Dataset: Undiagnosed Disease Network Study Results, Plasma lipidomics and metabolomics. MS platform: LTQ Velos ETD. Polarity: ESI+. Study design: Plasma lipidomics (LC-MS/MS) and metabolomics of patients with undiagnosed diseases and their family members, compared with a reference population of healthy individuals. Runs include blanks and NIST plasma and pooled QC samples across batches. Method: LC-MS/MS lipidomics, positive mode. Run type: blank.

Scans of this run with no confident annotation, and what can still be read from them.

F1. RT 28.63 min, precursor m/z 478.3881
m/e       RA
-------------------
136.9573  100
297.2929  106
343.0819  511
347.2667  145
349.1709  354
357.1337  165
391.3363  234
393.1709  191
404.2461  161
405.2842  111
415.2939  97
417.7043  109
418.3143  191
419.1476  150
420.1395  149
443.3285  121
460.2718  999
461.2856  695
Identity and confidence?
Best ion formula, uncertain: C29H52NO4+. Some main peaks are unassigned, so the spectrum may be mixed.

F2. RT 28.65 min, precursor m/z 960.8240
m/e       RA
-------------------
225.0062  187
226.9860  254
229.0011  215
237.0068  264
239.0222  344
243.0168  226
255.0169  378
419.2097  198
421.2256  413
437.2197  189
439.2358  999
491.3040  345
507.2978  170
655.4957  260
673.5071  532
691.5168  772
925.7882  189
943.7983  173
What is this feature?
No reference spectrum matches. Formula: undetermined. Losses from the precursor: NH3 to 943.7983, H2O + NH3 to 925.7882.

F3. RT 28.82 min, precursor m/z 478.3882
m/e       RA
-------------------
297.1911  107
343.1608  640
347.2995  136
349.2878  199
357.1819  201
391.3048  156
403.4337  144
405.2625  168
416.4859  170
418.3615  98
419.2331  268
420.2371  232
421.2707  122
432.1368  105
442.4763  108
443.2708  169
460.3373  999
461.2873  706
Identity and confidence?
Best ion formula, uncertain: C29H52NO4+. This scan alone may not settle the call. Some main peaks are unassigned, so the spectrum may be mixed.

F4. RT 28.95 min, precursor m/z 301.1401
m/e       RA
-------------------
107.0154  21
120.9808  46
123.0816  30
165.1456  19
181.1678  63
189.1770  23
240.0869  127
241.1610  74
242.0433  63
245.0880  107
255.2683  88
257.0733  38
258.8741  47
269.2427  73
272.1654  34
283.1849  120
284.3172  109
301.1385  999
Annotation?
Best ion formula, uncertain: C16H22NaO4+. This scan alone may not settle the call.

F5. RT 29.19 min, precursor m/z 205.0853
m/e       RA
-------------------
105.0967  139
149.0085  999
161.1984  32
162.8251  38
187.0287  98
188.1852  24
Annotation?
Best ion formula, uncertain: C12H13O3+. This scan alone may not settle the call. Some main peaks are unassigned, so the spectrum may be mixed.

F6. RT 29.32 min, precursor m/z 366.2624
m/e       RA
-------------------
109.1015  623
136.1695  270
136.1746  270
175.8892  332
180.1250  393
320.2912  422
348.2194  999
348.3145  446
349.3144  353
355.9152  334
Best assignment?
Best ion formula, uncertain: C21H36NO4+. This scan alone may not settle the call.

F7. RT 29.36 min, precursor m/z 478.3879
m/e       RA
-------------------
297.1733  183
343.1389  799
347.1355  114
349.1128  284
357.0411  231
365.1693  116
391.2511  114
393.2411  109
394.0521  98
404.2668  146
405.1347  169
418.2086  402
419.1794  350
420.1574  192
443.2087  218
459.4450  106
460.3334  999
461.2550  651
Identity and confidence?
Best ion formula, uncertain: C29H52NO4+. Some main peaks are unassigned, so the spectrum may be mixed.

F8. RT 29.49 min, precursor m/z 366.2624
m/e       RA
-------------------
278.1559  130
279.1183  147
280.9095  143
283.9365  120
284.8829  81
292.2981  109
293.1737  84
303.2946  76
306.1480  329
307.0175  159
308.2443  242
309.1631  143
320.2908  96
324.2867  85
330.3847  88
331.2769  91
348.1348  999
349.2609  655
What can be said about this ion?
Best ion formula, uncertain: C21H36NO4+. This scan alone may not settle the call. Some main peaks are unassigned, so the spectrum may be mixed.
